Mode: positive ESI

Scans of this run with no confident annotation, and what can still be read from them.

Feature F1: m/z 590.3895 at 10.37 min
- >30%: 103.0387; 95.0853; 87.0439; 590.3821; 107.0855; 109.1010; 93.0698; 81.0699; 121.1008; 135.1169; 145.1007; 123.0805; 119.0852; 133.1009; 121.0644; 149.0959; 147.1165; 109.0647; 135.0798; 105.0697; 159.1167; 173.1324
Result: Candidate ion formulas, none certain: C30H56NO10+, score 0.79. Assuming C30H56NO10+: fragments: 173.1324 C13H17+, 149.0959 C10H13O+, 135.1169 C10H15+, 135.0798 C9H11O+, 123.0805 C8H11O+, 121.0644 C8H9O+, 119.0852 C9H11+, 109.1010 C8H13+, 109.0647 C7H9O+, 107.0855 C8H11+, 105.0697 C8H9+, 103.0387 C4H7O3+, 95.0853 C7H11+, 93.0698 C7H9+, 87.0439 C4H7O2+, 81.0699 C6H9+. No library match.

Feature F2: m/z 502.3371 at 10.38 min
- >30%: 313.2726 [C19H37O3+]
- 10-30%: 103.0387 [C4H7O3+]; 95.0854 [C7H11+]; 109.1011 [C8H13+]; 121.0646 [C8H9O+]; 373.1849 [C18H29O8+]; 87.0439 [C4H7O2+]; 81.0699 [C6H9+]; 123.1165 [C9H15+]; 121.1009; 131.0701 [C6H11O3+]; 165.0908 [C10H13O2+]; 107.0853 [C8H11+]; 119.0853 [C9H11+]; 89.0596 [C4H9O2+]; 133.0856; 241.1421 [C13H21O4+]
- <10%: 105.0697 [C8H9+]; 467.3168; 277.2162 [C18H29O2+]; 135.0800 [C9H11O+]; 133.1009
Result: [M+NH4]+ of C26H44O8; best candidate, uncertain: CC(C)(C)CC(C)(C)c1ccc(OCCOCCOCCOCCOCCOCC(=O)O)cc1. This scan alone may not settle the call.
Possible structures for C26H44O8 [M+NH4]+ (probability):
CC(C)(C)CC(C)(C)c1ccc(OCCOCCOCCOCCOCCOCC(=O)O)cc1 52%
CCCCCCCCc1ccc(OCCOCCOCCOCCOCCOCC(=O)O)cc1 9%
CCCCCC(C)(C)c1ccc(OCCOCCOCCOCCOCCOCC(=O)O)cc1 3%
something else 36%

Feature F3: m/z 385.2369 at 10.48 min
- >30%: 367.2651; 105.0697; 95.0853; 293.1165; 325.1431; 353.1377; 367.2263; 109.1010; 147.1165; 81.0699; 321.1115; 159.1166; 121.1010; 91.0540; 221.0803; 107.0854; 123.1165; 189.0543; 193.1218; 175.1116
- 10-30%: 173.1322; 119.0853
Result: Precursor loses H2O to 367.2263. Fragments with one fitting formula: 173.1322 C13H17+, 123.1165 C9H15+, 119.0853 C9H11+, 109.1010 C8H13+, 107.0854 C8H11+, 105.0697 C8H9+, 95.0853 C7H11+, 91.0540 C7H7+, 81.0699 C6H9+. Formula: undetermined. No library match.

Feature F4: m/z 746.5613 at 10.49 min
- >30%: 227.2002 [C14H27O2+]; 131.1064 [C7H15O2+]
- 10-30%: 89.0595 [C4H9O2+]; 117.0907 [C6H13O2+]; 189.1481 [C10H21O3+]; 133.0856
- <10%: 175.1326 [C9H19O3+]; 184.0732; 115.0751 [C6H11O2+]; 103.0387 [C4H7O3+]; 101.0959 [C6H13O+]; 447.3474; 87.0438; 95.0853; 109.1009; 233.1736; 159.1373; 81.0700; 177.1121; 104.1068; 87.0804; 107.0853
Result: Best ion formula, uncertain: C37H80NO13+. This spectrum alone may not be enough to confirm it.
Possible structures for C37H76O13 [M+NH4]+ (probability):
CCCCCCCCCCCCCOCCOCCOCCOCCOCCOCCOCCOCCOCCOCCOCCOCCO 20%
something else 80%

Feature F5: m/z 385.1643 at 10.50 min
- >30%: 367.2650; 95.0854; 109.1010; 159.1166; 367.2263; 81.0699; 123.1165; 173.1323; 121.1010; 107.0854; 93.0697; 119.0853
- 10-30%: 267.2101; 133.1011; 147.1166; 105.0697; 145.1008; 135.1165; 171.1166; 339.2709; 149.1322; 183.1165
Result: Fragments with one fitting formula: 173.1323 C13H17+, 171.1166 C13H15+, 149.1322 C11H17+, 135.1165 C10H15+, 123.1165 C9H15+, 119.0853 C9H11+, 109.1010 C8H13+, 107.0854 C8H11+, 105.0697 C8H9+, 95.0854 C7H11+, 93.0697 C7H9+, 81.0699 C6H9+. Formula: undetermined. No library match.

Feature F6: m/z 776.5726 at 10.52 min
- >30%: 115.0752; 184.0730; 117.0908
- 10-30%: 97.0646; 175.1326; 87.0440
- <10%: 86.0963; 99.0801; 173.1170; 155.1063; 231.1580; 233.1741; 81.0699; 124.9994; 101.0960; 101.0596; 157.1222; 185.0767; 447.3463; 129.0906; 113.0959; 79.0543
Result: Fragments with one fitting formula: 173.1170 C9H17O3+, 155.1063 C9H15O2+, 117.0908 C6H13O2+, 115.0752 C6H11O2+, 99.0801 C6H11O+, 97.0646 C6H9O+, 87.0440 C4H7O2+, 86.0963 C5H12N+. Formula: undetermined. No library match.

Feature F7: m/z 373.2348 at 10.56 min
- >30%: 373.2343 [C21H34NaO4+ precursor]; 109.1010 [C8H13+]
- 10-30%: 341.2083 [C20H30NaO3+ loss of CH4O]; 95.0854 [C7H11+]; 355.2262; 355.2642; 81.0699 [C6H9+]; 107.0853 [C8H11+]; 123.1165 [C9H15+]; 93.0697 [C7H9+]; 135.1164 [C10H15+]; 121.1010; 133.1009; 119.0854 [C9H11+]; 147.1166; 145.1008; 159.1165; 149.1322 [C11H17+]; 173.1321 [C13H17+]; 105.0697 [C8H9+]; 161.1322 [C12H17+]
- <10%: 171.1166 [C13H15+]
Result: Likely formula C21H34O4 ([M+Na]+, ion C21H34NaO4+). This scan alone may not settle the call.

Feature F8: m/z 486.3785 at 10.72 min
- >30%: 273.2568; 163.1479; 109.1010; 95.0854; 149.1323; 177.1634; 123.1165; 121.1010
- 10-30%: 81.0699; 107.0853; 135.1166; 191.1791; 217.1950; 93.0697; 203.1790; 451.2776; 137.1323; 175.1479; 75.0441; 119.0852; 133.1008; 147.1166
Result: Candidate ion formulas, none certain: C27H52NO6+, score 0.68. Assuming C27H52NO6+: fragment formulas: 217.1950 C16H25+, 203.1790 C15H23+, 191.1791 C14H23+, 177.1634 C13H21+, 175.1479 C13H19+, 163.1479 C12H19+, 149.1323 C11H17+, 137.1323 C10H17+, 135.1166 C10H15+, 123.1165 C9H15+, 119.0852 C9H11+, 109.1010 C8H13+, 107.0853 C8H11+, 95.0854 C7H11+, 93.0697 C7H9+, 81.0699 C6H9+, 75.0441 C3H7O2+. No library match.

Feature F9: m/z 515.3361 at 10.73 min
- >30%: 515.3334 [C31H47O6+ precursor]
- 10-30%: 95.0853 [C7H11+]; 109.1009 [C8H13+]; 497.3235 [C31H45O5+ loss of H2O]; 121.1009; 81.0698 [C6H9+]; 133.1009; 107.0852 [C8H11+]; 119.0854 [C9H11+]; 135.1166 [C10H15+]; 93.0698 [C7H9+]; 145.1009; 159.1167
- <10%: 459.2757; 123.1165 [C9H15+]; 123.0803 [C8H11O+]; 147.1165; 149.1321 [C11H17+]; 105.0696 [C8H9+]; 483.3188; 173.1318 [C13H17+]; 109.0643 [C7H9O+]
Result: Ion formula C31H47O6+; adduct and structure open. This scan alone may not settle the call.

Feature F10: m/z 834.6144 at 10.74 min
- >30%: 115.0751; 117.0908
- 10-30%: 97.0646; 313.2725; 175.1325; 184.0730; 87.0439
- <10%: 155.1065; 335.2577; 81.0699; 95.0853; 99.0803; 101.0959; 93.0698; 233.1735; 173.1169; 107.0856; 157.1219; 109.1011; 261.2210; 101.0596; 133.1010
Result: Fragments with one fitting formula: 173.1169 C9H17O3+, 157.1219 C9H17O2+, 155.1065 C9H15O2+, 117.0908 C6H13O2+, 115.0751 C6H11O2+, 109.1011 C8H13+, 107.0856 C8H11+, 101.0959 C6H13O+, 99.0803 C6H11O+, 97.0646 C6H9O+, 95.0853 C7H11+, 93.0698 C7H9+, 87.0439 C4H7O2+, 81.0699 C6H9+. Formula: undetermined. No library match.

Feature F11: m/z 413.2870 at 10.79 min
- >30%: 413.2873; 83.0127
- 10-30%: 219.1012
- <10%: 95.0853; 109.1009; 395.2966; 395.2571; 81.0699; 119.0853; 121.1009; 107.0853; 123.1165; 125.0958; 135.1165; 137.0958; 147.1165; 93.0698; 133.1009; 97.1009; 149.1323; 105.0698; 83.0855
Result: Fragments with one fitting formula: 137.0958 C9H13O+, 135.1165 C10H15+, 125.0958 C8H13O+, 123.1165 C9H15+, 119.0853 C9H11+, 109.1009 C8H13+, 107.0853 C8H11+, 95.0853 C7H11+, 93.0698 C7H9+, 83.0127 C4H3O2+, 81.0699 C6H9+. Formula: undetermined. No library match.

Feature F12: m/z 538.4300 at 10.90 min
- >30%: 145.1220 [C8H17O2+]; 143.1063 [C8H15O2+]; 89.0596; 109.1009 [C8H13+]; 95.0852 [C7H11+]; 107.0852 [C8H11+]
- 10-30%: 121.1009; 81.0699 [C6H9+]; 163.1327 [C8H19O3+]; 123.1165 [C9H15+]; 133.1008; 129.0906 [C7H13O2+]; 135.1165 [C10H15+]; 119.0853 [C9H11+]; 93.0698 [C7H9+]; 217.1793 [C12H25O3+]; 147.1165; 159.1167; 149.1321 [C11H17+]; 83.0854 [C6H11+]; 161.1171 [C8H17O3+]; 125.0957 [C8H13O+]
Result: Best ion formula, uncertain: C28H60NO8+. Another ion of the same compound would help confirm this.

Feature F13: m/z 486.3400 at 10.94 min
- >30%: 117.0543 [C5H9O3+]
- 10-30%: 235.1688 [C15H23O2+]; 236.1722; 121.0645 [C8H9O+]; 486.3350
- <10%: 165.0906 [C10H13O2+]; 291.2312 [C19H31O2+]; 161.0807 [C7H13O4+]; 85.1011 [C6H13+]; 247.2050 [C17H27O+]; 159.1167; 109.1009 [C8H13+]; 81.0699 [C6H9+]; 95.0854 [C7H11+]; 107.0852 [C8H11+]; 209.1162 [C12H17O3+]; 93.0696 [C7H9+]; 149.0958 [C10H13O+]; 133.1008; 119.0852 [C9H11+]; 135.0802 [C9H11O+]; 343.1749 [C17H27O7+]
Result: [M+NH4]+ of C26H44O7; a weak lead is CCCCCCCCCc1ccc(OCCOCCOCCOCCOCC(=O)OC)cc1 or something close to it.

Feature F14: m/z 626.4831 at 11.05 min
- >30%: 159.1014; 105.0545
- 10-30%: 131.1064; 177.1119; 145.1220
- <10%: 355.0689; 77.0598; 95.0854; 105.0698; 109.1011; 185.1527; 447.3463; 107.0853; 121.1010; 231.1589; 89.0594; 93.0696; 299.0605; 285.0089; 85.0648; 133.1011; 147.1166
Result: Fragments with one fitting formula: 159.1014 C8H15O3+, 145.1220 C8H17O2+, 131.1064 C7H15O2+, 109.1011 C8H13+, 107.0853 C8H11+, 105.0698 C8H9+, 105.0545 C4H9O3+, 95.0854 C7H11+, 89.0594 C4H9O2+, 77.0598 C3H9O2+. Formula: undetermined. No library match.

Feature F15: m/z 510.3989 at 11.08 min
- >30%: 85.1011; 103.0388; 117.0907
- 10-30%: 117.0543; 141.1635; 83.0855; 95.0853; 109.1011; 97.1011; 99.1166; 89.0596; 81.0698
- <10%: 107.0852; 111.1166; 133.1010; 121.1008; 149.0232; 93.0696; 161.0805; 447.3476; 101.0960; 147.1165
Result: Candidate ion formulas, none certain: C26H56NO8+, score 0.57. The first would be C26H52O8 as [M+NH4]+. Assuming C26H56NO8+: fragments: 161.0805 C7H13O4+, 149.0232 C8H5O3+, 141.1635 C10H21+, 117.0907 C6H13O2+, 117.0543 C5H9O3+, 111.1166 C8H15+, 109.1011 C8H13+, 107.0852 C8H11+, 103.0388 C4H7O3+, 101.0960 C6H13O+, 99.1166 C7H15+, 97.1011 C7H13+, 95.0853 C7H11+, 93.0696 C7H9+, 89.0596 C4H9O2+, 85.1011 C6H13+, 83.0855 C6H11+, 81.0698 C6H9+. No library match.

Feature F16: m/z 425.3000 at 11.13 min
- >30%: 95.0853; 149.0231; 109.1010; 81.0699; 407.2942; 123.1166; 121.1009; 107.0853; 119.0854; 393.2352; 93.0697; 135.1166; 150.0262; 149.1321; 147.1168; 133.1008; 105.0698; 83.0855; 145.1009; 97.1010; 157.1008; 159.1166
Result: Fragments with one fitting formula: 157.1008 C12H13+, 149.1321 C11H17+, 135.1166 C10H15+, 123.1166 C9H15+, 119.0854 C9H11+, 109.1010 C8H13+, 107.0853 C8H11+, 105.0698 C8H9+, 97.1010 C7H13+, 95.0853 C7H11+, 93.0697 C7H9+, 83.0855 C6H11+, 81.0699 C6H9+. Formula: undetermined. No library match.

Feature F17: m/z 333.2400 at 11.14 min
- >30%: 95.0853 [C7H11+]; 85.1010 [C6H13+]; 109.1010 [C8H13+]; 121.1009; 81.0700 [C6H9+]; 93.0698 [C7H9+]; 107.0852 [C8H11+]; 123.1167 [C9H15+]; 119.0851 [C9H11+]; 135.1168 [C10H15+]; 133.1010; 315.2674; 147.1162; 145.1011; 83.0855 [C6H11+]; 89.0596; 315.2305 [C21H31O2+ loss of H2O]; 175.1476 [C13H19+]; 149.1326 [C11H17+]; 301.2150 [C20H29O2+ loss of CH4O]; 201.1635 [C15H21+]
- 10-30%: 105.0697 [C8H9+]
Result: Best ion formula, uncertain: C21H33O3+.

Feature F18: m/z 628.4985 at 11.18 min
- >30%: 87.0804 [C5H11O+]; 89.0596 [C4H9O2+]; 145.1222 [C8H17O2+]; 75.0441 [C3H7O2+]; 133.0855; 85.1011 [C6H13+]; 95.0854 [C7H11+]; 81.0699 [C6H9+]
- 10-30%: 107.0854 [C8H11+]; 147.1166; 93.0698 [C7H9+]; 121.1011; 119.0854 [C9H11+]; 628.5071; 117.0905 [C6H13O2+]; 133.1006; 135.1166 [C10H15+]; 173.1326 [C13H17+]; 145.1011; 105.0697 [C8H9+]; 157.1010 [C12H13+]; 159.1165
Result: Likely formula C32H66O10 ([M+NH4]+, ion C32H70NO10+).
Possible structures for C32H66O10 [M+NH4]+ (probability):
CCCCCCCCCCCCCCOCCOCCOCCOCCOCCOCCOCCOCCOCCO 38%
something else 62%

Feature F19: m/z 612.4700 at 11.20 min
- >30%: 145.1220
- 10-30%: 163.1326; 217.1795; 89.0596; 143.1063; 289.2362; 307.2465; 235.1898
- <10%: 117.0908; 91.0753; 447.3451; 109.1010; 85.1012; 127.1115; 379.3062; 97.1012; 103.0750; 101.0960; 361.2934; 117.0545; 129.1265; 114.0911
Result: Fragments with one fitting formula: 163.1326 C8H19O3+, 145.1220 C8H17O2+, 143.1063 C8H15O2+, 117.0908 C6H13O2+, 109.1010 C8H13+, 91.0753 C4H11O2+, 89.0596 C4H9O2+, 85.1012 C6H13+. Formula: undetermined. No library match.

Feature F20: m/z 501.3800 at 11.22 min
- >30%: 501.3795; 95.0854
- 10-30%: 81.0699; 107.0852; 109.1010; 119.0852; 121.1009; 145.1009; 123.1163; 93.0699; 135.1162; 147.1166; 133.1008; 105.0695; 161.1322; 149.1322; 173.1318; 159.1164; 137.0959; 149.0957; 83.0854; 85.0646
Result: Fragments with one fitting formula: 173.1318 C13H17+, 161.1322 C12H17+, 149.1322 C11H17+, 149.0957 C10H13O+, 137.0959 C9H13O+, 135.1162 C10H15+, 123.1163 C9H15+, 119.0852 C9H11+, 109.1010 C8H13+, 107.0852 C8H11+, 105.0695 C8H9+, 95.0854 C7H11+, 93.0699 C7H9+, 85.0646 C5H9O+, 83.0854 C6H11+, 81.0699 C6H9+. Candidate ion formulas, none certain: C29H49N4O3+, score 0.21. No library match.

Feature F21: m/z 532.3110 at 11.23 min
- >30%: 145.1220 [C8H17O2+]; 201.1113 [C10H17O4+]; 315.1791 [C16H27O6+]; 159.1376 [C9H19O2+]; 301.1629 [C15H25O6+]; 95.0853 [C7H11+]; 109.1010 [C8H13+]; 81.0698 [C6H9+]; 107.0855 [C8H11+]; 215.1268 [C11H19O4+]; 121.1008
- 10-30%: 93.0698 [C7H9+]; 123.1164 [C9H15+]; 133.1011; 99.0805 [C6H11O+]; 159.1169; 105.0697 [C8H9+]; 131.0851 [C10H11+]; 135.1165 [C10H15+]; 145.1012; 87.0802 [C5H11O+]; 119.0854 [C9H11+]
Result: Best ion formula, uncertain: C26H46NO10+.

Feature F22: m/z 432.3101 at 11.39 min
- >30%: 414.2992 [C26H40NO3+ loss of H2O]; 432.3092 [C26H42NO4+ precursor]
- 10-30%: 396.2889 [C26H38NO2+ loss of 2 H2O]; 149.1322 [C11H17+]; 109.1028; 121.1029; 147.0822; 151.1136; 107.0871; 133.1029
- <10%: 95.0871; 119.0872; 95.0506; 273.2207 [C19H29O+]; 147.1187; 99.0820; 98.0980; 192.1379 [C12H18NO+]; 113.0613; 179.1429 [C12H19O+]; 291.2311 [C19H31O2+]; 145.1028
Result: Ion formula C26H42NO4+; adduct and structure open. This scan alone may not settle the call.
Possible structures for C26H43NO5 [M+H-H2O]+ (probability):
glycodeoxycholic acid, CC(CCC(=O)NCC(=O)O)C1CCC2C3CCC4CC(O)CCC4(C)C3CC(O)C12C 11%
something else 89%
